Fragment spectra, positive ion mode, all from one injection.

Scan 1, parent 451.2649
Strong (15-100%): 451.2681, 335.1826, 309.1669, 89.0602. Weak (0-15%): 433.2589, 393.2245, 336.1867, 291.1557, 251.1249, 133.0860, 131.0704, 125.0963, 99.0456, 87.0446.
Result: Low-mass fragments fit 131.0704 C6H11O3+, 125.0963 C8H13O+, 89.0602 C4H9O2+, 87.0446 C4H7O2+. tR 3.7 min.

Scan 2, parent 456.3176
Strong (15-100%): 131.0704 [C6H11O3+], 117.0913 [C6H13O2+], 103.0757 [C5H11O2+]. Weak (0-15%): 447.3466, 439.2899, 247.1578, 189.1121 [C9H17O4+], 175.1329 [C9H19O3+], 133.0858, 132.0737, 115.0756 [C6H11O2+], 89.0602 [C4H9O2+], 87.0446.
Result: Likely formula C21H42O9 ([M+NH4]+, ion C21H46NO9+). Class: Organooxygen compounds. A better scan would help confirm this. tR 3.7 min.
Structure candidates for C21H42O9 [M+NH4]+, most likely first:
  CC(O)COC(C)COC(C)COC(C)COC(C)COC(C)COC(C)C(=O)O (in silico) (0.15)
  CC(O)COC(C)COC(C)COC(C)COC(C)COC(C)COCCC(=O)O (0.06)
  something else (0.79)

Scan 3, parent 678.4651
Strong (15-100%): 145.1223 [C8H17O2+], 133.0860, 101.0976, 89.0602 [C4H9O2+]. Weak (0-15%): 189.1483 [C10H21O3+], 177.1122 [C8H17O4+], 117.0912 [C6H13O2+], 103.0759 [C5H11O2+], 95.0495 [C6H7O+], 90.0644, 87.0446 [C4H7O2+], 83.0861 [C6H11+], 81.0341 [C5H5O+], 79.0549 [C6H7+].
Result: Tentative composition C31H68NO14+. A better scan would help confirm this. tR 3.7 min.

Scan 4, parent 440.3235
Strong (15-100%): 175.1329 [C9H19O3+], 117.0912 [C6H13O2+], 115.0756 [C6H11O2+], 97.0652 [C6H9O+]. Weak (0-15%): 371.0468, 233.1747 [C12H25O4+], 231.1591, 173.1174 [C9H17O3+], 131.0704 [C6H11O3+], 118.0960, 116.0790, 101.0965, 99.0809 [C6H11O+], 89.0602 [C4H9O2+].
Result: Tentative composition C21H46NO8+. A better scan would help confirm this. tR 3.7 min.

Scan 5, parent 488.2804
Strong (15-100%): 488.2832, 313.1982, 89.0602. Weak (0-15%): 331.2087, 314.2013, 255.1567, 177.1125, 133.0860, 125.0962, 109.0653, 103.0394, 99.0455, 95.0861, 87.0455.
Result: Low-mass fragments fit 125.0962 C8H13O+, 109.0653 C7H9O+, 103.0394 C4H7O3+, 95.0861 C7H11+, 89.0602 C4H9O2+. tR 3.6 min.

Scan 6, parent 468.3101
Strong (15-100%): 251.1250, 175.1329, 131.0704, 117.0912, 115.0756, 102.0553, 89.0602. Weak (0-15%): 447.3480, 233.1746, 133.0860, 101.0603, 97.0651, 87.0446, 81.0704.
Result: Low-mass fragments fit 131.0704 C6H11O3+, 117.0912 C6H13O2+, 115.0756 C6H11O2+, 102.0553 C4H8NO2+, 101.0603 C5H9O2+, 97.0651 C6H9O+, 89.0602 C4H9O2+, 87.0446 C4H7O2+, 81.0704 C6H9+. tR 3.7 min.

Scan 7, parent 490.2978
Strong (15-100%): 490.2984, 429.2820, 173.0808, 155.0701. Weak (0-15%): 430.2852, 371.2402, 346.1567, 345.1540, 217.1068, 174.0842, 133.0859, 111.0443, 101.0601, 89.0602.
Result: Low-mass fragments fit 111.0443 C6H7O2+, 89.0602 C4H9O2+. Ranked ion formulas (unconfirmed): C22H45NNaO9+ (83% of fragment height). tR 3.7 min.

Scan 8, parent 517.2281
Strong (15-100%): 173.0808 [C8H13O4+], 155.0702 [C8H11O3+], 111.0443 [C6H7O2+]. Weak (0-15%): 517.2259 [precursor], 345.1538 [C16H25O8+], 217.1068 [C10H17O5+], 174.0841, 156.0736, 133.0859, 129.0547 [C6H9O3+], 127.0754, 101.0601 [C5H9O2+], 89.0602 [C4H9O2+], 83.0497 [C5H7O+].
Result: Likely formula C24H36O12 ([M+H]+, ion C24H37O12+). Class: Carboxylic acids and derivatives. tR 3.8 min.
Structure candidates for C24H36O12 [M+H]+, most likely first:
  O=C1CCCCC(=O)OCCOC(=O)CCCCC(=O)OCCOC(=O)CCCCC(=O)OCCO1 (in silico) (0.20)
  something else (0.80)

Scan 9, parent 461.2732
Strong (15-100%): 461.2719 [precursor], 390.2542, 389.2505 [C18H38NaO7+]. Weak (0-15%): 163.1113 [C11H15O+], 133.0841, 125.0945 [C6H14NaO+], 109.0634 [C5H10NaO+], 107.0842, 99.0428 [C3H8NaO2+], 95.0844, 93.0688, 89.0587, 87.0431, 81.0689.
Result: Tentative composition C21H42NaO9+. A better scan would help confirm this. tR 3.7 min.
Structure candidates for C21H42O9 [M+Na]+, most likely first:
  CC(O)COC(C)COC(C)COC(C)COC(C)COC(C)COCCC(=O)O (0.15)
  CC(O)COC(C)COC(C)COC(C)COC(C)COC(C)COC(C)C(=O)O (in silico) (0.07)
  something else (0.78)

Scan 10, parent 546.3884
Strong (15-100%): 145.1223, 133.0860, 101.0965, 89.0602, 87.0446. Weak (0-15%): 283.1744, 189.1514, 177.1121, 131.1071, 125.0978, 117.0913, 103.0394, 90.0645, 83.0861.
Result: Low-mass fragments fit 117.0913 C6H13O2+, 101.0965 C6H13O+, 89.0602 C4H9O2+, 87.0446 C4H7O2+. Ranked ion formulas (unconfirmed): C27H58NNaO6P+ (82% of fragment height). tR 3.6 min.

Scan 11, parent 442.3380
Strong (15-100%): 233.1746 [C12H25O4+], 175.1329 [C9H19O3+], 117.0912 [C6H13O2+], 115.0756 [C6H11O2+], 89.0602 [C4H9O2+]. Weak (0-15%): 425.3107 [C21H45O8+], 176.1362, 133.0860, 125.0978, 118.0946, 116.0804, 101.0964 [C6H13O+], 99.0809 [C6H11O+], 87.0446 [C4H7O2+].
Result: [M+NH4]+ of C21H44O8; probably PPG (7), CC(O)COC(C)COC(C)COC(C)COC(C)COC(C)COC(C)CO or a near isomer. Class: Organooxygen compounds. tR 3.7 min.
Structure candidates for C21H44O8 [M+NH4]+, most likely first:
  PPG (7), CC(O)COC(C)COC(C)COC(C)COC(C)COC(C)COC(C)CO (0.43)
  OCCCOCCCOCCCOCCCOCCCOCCCOCCCO (0.10)
  CC(O)COCC(C)OCC(C)OCC(C)OCC(C)OCC(C)OCC(C)O (0.07)
  something else (0.40)

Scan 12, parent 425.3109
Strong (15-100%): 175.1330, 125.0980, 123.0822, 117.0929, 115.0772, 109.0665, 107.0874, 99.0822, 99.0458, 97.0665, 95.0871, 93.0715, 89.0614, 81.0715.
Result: Composition C21H45O8+; not identified further. A better scan would help confirm this. Much of the strong signal is not assigned to this ion. tR 3.7 min.

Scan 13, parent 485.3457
Strong (15-100%): 425.3106 [C21H45O8+], 175.1329 [C9H19O3+], 131.0704 [C6H11O3+], 117.0913 [C6H13O2+], 102.0554 [C4H8NO2+], 89.0602 [C4H9O2+]. Weak (0-15%): 447.3459, 426.3143, 233.1748 [C12H25O4+], 133.0860, 118.0961, 115.0757 [C6H11O2+], 103.0758 [C5H11O2+], 87.0446 [C4H7O2+].
Result: Tentative composition C22H49N2O9+. tR 3.7 min.

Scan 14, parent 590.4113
Strong (15-100%): 145.1243, 133.0860, 101.0965 [C6H13O+], 89.0602 [C4H9O2+]. Weak (0-15%): 189.1486 [C10H21O3+], 177.1120 [C8H17O4+], 134.0913, 117.0912 [C6H13O2+], 103.0758, 103.0395, 101.0602, 90.0645, 87.0447 [C4H7O2+], 83.0861 [C6H11+].
Result: Likely formula C27H56O12 ([M+NH4]+, ion C27H60NO12+). Class: Organooxygen compounds. tR 3.6 min.
Structure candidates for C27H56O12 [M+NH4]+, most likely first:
  CC(CO)OCC(C)OCC(C)OCC(C)OCC(C)OCCOCCOCCOCCOCCOCCO (in silico) (0.13)
  CCC(C)COCCOCCOCCOCCOCCOCCOCCOCCOCCOCCOCCO (0.07)
  CCCCCOCCOCCOCCOCCOCCOCCOCCOCCOCCOCCOCCO (0.03)
  something else (0.77)

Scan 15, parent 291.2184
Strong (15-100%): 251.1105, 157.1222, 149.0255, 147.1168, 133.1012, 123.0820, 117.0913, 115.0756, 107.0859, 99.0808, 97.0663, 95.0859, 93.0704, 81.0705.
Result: Low-mass fragments fit 117.0913 C6H13O2+, 115.0756 C6H11O2+, 99.0808 C6H11O+, 81.0705 C6H9+. tR 3.7 min.

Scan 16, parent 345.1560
Strong (15-100%): 345.1557 [precursor], 217.1069 [C10H17O5+], 173.0808 [C8H13O4+], 155.0702 [C8H11O3+], 111.0443 [C6H7O2+]. Weak (0-15%): 313.1063, 156.0758, 137.0599 [C8H9O2+], 129.0547 [C6H9O3+], 127.0771, 101.0600 [C5H9O2+], 99.0445 [C5H7O2+], 95.0870, 83.0497 [C5H7O+].
Result: Tentative composition C16H25O8+. tR 3.7 min.

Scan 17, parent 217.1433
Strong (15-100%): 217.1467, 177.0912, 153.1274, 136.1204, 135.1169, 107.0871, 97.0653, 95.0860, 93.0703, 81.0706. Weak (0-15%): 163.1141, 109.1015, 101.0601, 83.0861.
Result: Neutral losses: CH2O2 + H2O to 153.1274. Low-mass fragments fit 153.1274 C10H17O+, 109.1015 C8H13+, 101.0601 C5H9O2+, 97.0653 C6H9O+, 95.0860 C7H11+, 83.0861 C6H11+, 81.0706 C6H9+. tR 3.6 min.

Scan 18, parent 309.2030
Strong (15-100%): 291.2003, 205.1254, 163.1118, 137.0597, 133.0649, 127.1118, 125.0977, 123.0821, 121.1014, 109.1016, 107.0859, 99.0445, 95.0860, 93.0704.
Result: Low-mass fragments fit 127.1118 C8H15O+, 109.1016 C8H13+, 107.0859 C8H11+, 99.0445 C5H7O2+, 95.0860 C7H11+, 93.0704 C7H9+. tR 3.6 min.

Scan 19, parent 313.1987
Strong (15-100%): 313.1982 [precursor]. Weak (0-15%): 296.2267, 283.0957, 272.1596, 271.1511 [C12H24NaO5+], 212.2007, 196.1331, 153.1276 [C10H17O+], 149.0597, 135.1168 [C10H15+], 125.0964 [C8H13O+], 95.0859 [C7H11+], 83.0861 [C6H11+], 81.0706 [C6H9+].
Result: Likely formula C15H30O5 ([M+Na]+, ion C15H30NaO5+). Another ion of the same compound would help confirm this. tR 3.7 min.

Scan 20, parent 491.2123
Strong (15-100%): 345.1541 [C16H25O8+], 173.0808 [C8H13O4+], 155.0702 [C8H11O3+]. Weak (0-15%): 429.2823, 346.1578, 217.1068 [C10H17O5+], 174.0842, 156.0735, 133.0860, 129.0548, 111.0443 [C6H7O2+], 101.0601, 89.0602 [C4H9O2+], 83.0496.
Result: Likely formula C22H34O12 ([M+H]+, ion C22H35O12+). Class: Carboxylic acids and derivatives. tR 3.7 min.
Structure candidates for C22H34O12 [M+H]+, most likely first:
  O=C(O)CCCCC(=O)OCCOC(=O)CCCCC(=O)OCCOC(=O)CCCCC(=O)O (in silico) (0.19)
  something else (0.81)

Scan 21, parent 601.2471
Strong (15-100%): 601.2465 [precursor], 411.1626 [C18H28NaO9+], 385.1467 [C16H26NaO9+], 213.0733 [C8H14NaO5+]. Weak (0-15%): 412.1660, 386.1497, 239.0889 [C10H16NaO5+], 217.1069 [C10H17O5+], 199.0963 [C10H15O4+], 173.0811 [C8H13O4+], 155.0702 [C8H11O3+], 133.0860, 89.0602 [C4H9O2+], 87.0446 [C4H7O2+].
Result: Likely formula C26H42O14 ([M+Na]+, ion C26H42NaO14+). tR 3.8 min.

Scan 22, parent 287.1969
Strong (15-100%): 287.1966 [precursor], 243.2065 [C13H27N2O2+], 143.1179 [C7H15N2O+], 119.1068 [C6H15O2+], 101.0965 [C6H13O+], 83.0861 [C6H11+]. Weak (0-15%): 231.1586 [C12H23O4+], 223.0724, 149.1325 [C11H17+], 144.1217, 126.0914 [C7H12NO+], 98.0968 [C6H12N+], 84.0893, 81.0704 [C6H9+].
Result: Likely formula C14H26N2O4 ([M+H]+, ion C14H27N2O4+). tR 3.7 min.

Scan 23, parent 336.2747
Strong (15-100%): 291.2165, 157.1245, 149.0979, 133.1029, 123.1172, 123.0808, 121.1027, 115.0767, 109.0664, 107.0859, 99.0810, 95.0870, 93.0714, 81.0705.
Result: Neutral losses: C2H7N to 291.2165. Low-mass fragments fit 123.1172 C9H15+, 123.0808 C8H11O+, 107.0859 C8H11+, 99.0810 C6H11O+, 81.0705 C6H9+. tR 3.8 min.

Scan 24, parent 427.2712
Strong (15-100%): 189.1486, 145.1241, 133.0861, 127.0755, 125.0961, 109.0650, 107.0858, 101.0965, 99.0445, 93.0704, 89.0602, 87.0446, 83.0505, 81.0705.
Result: Low-mass fragments fit 127.0755 C7H11O2+, 125.0961 C8H13O+, 109.0650 C7H9O+, 107.0858 C8H11+, 101.0965 C6H13O+, 99.0445 C5H7O2+, 93.0704 C7H9+, 89.0602 C4H9O2+, 87.0446 C4H7O2+, 81.0705 C6H9+. tR 3.7 min.

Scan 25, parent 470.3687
Strong (15-100%): 425.3106 [C21H45O8+], 309.1482, 233.1746 [C12H25O4+], 175.1329 [C9H19O3+], 145.1223 [C8H17O2+], 133.0860, 131.0706 [C6H11O3+], 125.0964 [C8H13O+], 117.0913 [C6H13O2+], 115.0770, 103.0394 [C4H7O3+], 99.0445 [C5H7O2+], 89.0603 [C4H9O2+], 87.0446 [C4H7O2+].
Result: Likely formula C23H48O8 ([M+NH4]+, ion C23H52NO8+). tR 3.7 min.
Structure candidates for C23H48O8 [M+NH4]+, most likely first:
  CCOCC(C)OCC(C)OCC(C)OCC(C)OCC(C)OCC(C)OCC(C)O (0.37)
  CCOC(C)COC(C)COC(C)COC(C)COC(C)COC(C)COC(C)CO (0.09)
  something else (0.54)

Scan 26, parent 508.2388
Strong (15-100%): 345.1541 [C16H25O8+], 173.0808 [C8H13O4+], 155.0702 [C8H11O3+]. Weak (0-15%): 473.2008, 346.1573, 217.1069 [C10H17O5+], 174.0841, 133.0860, 129.0547, 111.0443 [C6H7O2+], 101.0600, 89.0602 [C4H9O2+].
Result: Likely formula C22H34O12 ([M+NH4]+, ion C22H38NO12+). Class: Carboxylic acids and derivatives. tR 3.7 min.
Structure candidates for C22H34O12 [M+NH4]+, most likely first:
  O=C(O)CCCCC(=O)OCCOC(=O)CCCCC(=O)OCCOC(=O)CCCCC(=O)O (in silico) (0.19)
  bis[2-[2-(4-oxobutanoyloxy)ethoxy]ethyl] hexanedioate, O=CCCC(=O)OCCOCCOC(=O)CCCCC(=O)OCCOCCOC(=O)CCC=O (0.03)
  something else (0.78)

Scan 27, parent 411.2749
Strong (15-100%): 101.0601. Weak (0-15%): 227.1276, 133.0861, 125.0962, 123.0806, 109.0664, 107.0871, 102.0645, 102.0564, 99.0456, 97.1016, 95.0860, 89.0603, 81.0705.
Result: Low-mass fragments fit 125.0962 C8H13O+, 123.0806 C8H11O+, 101.0601 C5H9O2+, 95.0860 C7H11+, 89.0603 C4H9O2+, 81.0705 C6H9+. tR 3.8 min.

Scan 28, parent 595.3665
Strong (15-100%): 595.3657 [precursor], 133.0860, 89.0603 [C4H9O2+]. Weak (0-15%): 447.3556, 191.0710 [C11H11O3+], 184.0763, 181.0500 [C9H9O4+], 177.1127 [C8H17O4+], 167.0703 [C9H11O3+], 103.0768, 103.0394 [C4H7O3+], 101.0611, 87.0446 [C4H7O2+], 80.0559.
Result: Likely formula C27H56O12 ([M+Na]+, ion C27H56NaO12+). Class: Organooxygen compounds. Another ion of the same compound would help confirm this. tR 3.6 min.

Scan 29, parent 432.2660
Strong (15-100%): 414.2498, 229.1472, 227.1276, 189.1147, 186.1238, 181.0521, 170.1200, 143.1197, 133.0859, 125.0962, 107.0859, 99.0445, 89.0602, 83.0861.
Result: Low-mass fragments fit 125.0962 C8H13O+, 107.0859 C8H11+, 99.0445 C5H7O2+, 89.0602 C4H9O2+, 83.0861 C6H11+. tR 3.7 min.

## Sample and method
Listed for the study as a whole: Homo sapiens, environmental samples
Acquired on: Orbitrap (Q-Exactive)
Preparation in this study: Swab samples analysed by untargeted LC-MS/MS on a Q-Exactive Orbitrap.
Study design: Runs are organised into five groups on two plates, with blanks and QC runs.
Run details: material: swab
